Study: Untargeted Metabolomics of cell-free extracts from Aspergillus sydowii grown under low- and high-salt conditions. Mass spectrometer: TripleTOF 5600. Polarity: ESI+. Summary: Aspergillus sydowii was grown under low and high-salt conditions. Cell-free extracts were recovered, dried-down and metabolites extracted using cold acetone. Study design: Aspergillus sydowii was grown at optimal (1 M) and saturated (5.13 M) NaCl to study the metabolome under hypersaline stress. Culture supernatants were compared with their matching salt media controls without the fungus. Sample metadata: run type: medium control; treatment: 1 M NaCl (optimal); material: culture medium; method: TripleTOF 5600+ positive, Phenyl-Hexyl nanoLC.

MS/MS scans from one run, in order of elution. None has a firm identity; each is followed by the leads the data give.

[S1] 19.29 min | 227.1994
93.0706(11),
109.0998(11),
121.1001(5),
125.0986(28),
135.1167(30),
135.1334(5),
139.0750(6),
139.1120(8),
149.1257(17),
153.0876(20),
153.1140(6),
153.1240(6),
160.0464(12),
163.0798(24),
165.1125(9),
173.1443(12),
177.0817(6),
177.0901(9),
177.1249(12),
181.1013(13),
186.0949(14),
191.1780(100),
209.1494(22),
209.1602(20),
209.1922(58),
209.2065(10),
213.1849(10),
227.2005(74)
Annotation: C14H27O2+; most likely C14H26O2 as [M+H]+. No structure assigned.

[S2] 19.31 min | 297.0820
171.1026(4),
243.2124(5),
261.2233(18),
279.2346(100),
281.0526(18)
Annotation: Reads as siloxane background ion. A better scan would help confirm this.

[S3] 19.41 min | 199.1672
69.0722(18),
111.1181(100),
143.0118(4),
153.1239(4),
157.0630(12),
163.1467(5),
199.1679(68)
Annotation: Tentative composition C12H23O2+. A better scan would help confirm this.
Assigned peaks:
- 199.1679: precursor
- 111.1181: C8H15+ (C4H8O2 lost)

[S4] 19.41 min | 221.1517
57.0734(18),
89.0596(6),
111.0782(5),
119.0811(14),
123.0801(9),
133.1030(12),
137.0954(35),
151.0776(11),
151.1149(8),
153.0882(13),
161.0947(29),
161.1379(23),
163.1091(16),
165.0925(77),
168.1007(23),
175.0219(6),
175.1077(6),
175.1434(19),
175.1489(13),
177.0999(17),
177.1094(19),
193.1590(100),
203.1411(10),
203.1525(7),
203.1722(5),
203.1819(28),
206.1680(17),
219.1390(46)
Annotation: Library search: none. Ranked ion formulas (unconfirmed): C14H21O2+ 0.75. If C14H21O2+: assigned ions: 193.1590 C13H21O+, 175.1489 C13H19+, 165.0925 C10H13O2+, 151.0776 C9H11O2+, 137.0954 C9H13O+, 133.1030 C10H13+, 123.0801 C8H11O+. Neutral losses: CO to 193.1590, CH2O2 to 175.1489, C4H8 to 165.0925.

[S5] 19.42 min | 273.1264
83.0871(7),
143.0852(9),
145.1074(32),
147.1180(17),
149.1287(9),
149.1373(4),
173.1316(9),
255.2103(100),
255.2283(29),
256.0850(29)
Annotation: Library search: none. No confident formula. Fragments with one fitting formula: 147.1180 C11H15+, 83.0871 C6H11+.

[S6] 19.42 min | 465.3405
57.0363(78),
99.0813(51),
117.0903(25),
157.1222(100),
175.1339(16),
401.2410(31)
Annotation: Tentative composition C24H49O8+. Likely class: Organooxygen compounds.
Assigned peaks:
- 175.1339: C9H19O3+
- 157.1222: C9H17O2+
- 117.0903: C6H13O2+
- 99.0813: C6H11O+

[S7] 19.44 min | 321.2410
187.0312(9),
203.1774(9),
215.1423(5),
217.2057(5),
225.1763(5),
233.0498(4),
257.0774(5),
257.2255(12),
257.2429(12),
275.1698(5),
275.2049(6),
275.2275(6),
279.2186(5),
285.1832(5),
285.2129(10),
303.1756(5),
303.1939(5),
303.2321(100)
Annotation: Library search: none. Ranked ion formulas (unconfirmed): C20H33O3+ 0.64. The first would be C20H32O3 as [M+H]+. If C20H33O3+: peaks explained: 303.2321 C20H31O2+, 257.2255 C19H29+. Neutral losses: H2O to 303.2321, CH2O2 + H2O to 257.2255.

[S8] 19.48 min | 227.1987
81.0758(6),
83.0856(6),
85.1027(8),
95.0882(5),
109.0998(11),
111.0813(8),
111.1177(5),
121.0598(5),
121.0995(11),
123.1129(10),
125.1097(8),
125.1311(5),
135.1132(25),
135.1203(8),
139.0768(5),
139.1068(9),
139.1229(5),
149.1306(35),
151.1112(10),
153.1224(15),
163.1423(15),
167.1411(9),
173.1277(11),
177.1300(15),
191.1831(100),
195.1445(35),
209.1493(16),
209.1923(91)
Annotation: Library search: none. No confident formula. Fragments with one fitting formula: 83.0856 C6H11+.

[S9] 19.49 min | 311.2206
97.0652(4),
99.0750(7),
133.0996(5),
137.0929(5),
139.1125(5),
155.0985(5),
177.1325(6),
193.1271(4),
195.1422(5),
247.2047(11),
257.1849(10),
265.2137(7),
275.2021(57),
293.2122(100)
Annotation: C18H31O4+; most likely C18H30O4 as [M+H]+. No structure assigned.
Assigned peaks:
- 293.2122: C18H29O3+ (H2O lost)
- 275.2021: C18H27O2+ (2 H2O lost)
- 247.2047: C17H27O+ (CH2O2 + H2O lost)
- 139.1125: C9H15O+ (C9H16O3 lost)
- 97.0652: C6H9O+

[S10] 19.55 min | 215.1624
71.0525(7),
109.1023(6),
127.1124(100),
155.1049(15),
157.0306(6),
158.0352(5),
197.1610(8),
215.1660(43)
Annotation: C12H23O3+; most likely C12H22O3 as [M+H]+. No structure assigned. A better scan would help confirm this.
Assigned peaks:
- 215.1660: precursor
- 127.1124: C8H15O+ (C4H8O2 lost)
- 109.1023: C8H13+ (C4H10O3 lost)

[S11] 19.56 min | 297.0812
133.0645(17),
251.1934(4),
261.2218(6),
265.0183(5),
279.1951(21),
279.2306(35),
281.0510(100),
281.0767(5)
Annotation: Reads as siloxane background ion. A better scan would help confirm this.

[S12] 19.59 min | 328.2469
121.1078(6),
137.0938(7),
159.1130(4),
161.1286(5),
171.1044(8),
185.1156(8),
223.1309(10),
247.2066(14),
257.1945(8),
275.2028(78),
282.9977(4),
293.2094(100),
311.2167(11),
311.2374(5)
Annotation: C18H34NO4+; most likely C18H30O4 as [M+NH4]+. No structure assigned.
Assigned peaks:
- 293.2094: C18H29O3+ (H2O + NH3 lost)
- 275.2028: C18H27O2+ (2 H2O + NH3 lost)
- 247.2066: C17H27O+ (CH7NO3 lost)

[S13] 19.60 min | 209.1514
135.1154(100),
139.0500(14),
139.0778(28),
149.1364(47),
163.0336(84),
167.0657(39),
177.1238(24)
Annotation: Composition C13H21O2+; not identified further. A better scan would help confirm this.

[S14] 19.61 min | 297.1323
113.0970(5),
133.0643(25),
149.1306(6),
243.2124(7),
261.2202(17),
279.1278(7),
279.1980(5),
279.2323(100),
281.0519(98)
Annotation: Reads as siloxane background ion.

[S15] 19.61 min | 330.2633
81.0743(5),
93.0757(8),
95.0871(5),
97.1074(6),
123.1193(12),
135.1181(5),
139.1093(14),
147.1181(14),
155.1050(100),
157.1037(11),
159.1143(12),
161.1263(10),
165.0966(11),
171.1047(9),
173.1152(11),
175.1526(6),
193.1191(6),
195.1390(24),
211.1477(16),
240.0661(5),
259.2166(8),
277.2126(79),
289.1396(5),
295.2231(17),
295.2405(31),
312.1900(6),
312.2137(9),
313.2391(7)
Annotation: Composition C18H36NO4+; not identified further. Some main peaks are unassigned, so the spectrum may be mixed.

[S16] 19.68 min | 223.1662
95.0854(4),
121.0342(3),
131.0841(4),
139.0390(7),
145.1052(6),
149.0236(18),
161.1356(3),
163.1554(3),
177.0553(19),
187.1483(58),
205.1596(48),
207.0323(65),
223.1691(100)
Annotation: C14H23O2+; most likely C14H22O2 as [M+H]+. No structure assigned.

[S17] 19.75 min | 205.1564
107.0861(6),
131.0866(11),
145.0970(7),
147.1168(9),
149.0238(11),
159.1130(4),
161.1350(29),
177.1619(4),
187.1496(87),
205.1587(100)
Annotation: Tentative composition C14H21O+. This ion alone may not settle the call.
Assigned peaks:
- 205.1587: precursor
- 187.1496: C14H19+ (H2O lost)
- 147.1168: C11H15+ (C3H6O lost)
- 131.0866: C10H11+ (C4H10O lost)
- 107.0861: C8H11+ (C6H10O lost)

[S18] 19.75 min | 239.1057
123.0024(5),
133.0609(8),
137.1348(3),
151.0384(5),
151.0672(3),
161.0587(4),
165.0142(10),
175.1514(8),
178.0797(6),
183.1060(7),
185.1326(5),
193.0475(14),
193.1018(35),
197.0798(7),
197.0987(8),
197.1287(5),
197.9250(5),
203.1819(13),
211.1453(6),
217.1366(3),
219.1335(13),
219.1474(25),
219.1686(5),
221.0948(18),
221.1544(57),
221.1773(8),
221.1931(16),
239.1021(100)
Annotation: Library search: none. No confident formula. Neutral losses: C2H2O to 197.0987, CH2O2 to 193.1018.

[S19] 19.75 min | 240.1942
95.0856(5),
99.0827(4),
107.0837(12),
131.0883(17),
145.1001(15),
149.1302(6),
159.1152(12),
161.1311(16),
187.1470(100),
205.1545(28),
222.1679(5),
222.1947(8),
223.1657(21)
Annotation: Composition C14H26NO2+; not identified further. A better scan would help confirm this.
Assigned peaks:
- 187.1470: C14H19+ (2 H2O + NH3 lost)
- 145.1001: C11H13+ (C3H13NO2 lost)
- 95.0856: C7H11+ (C7H15NO2 lost)
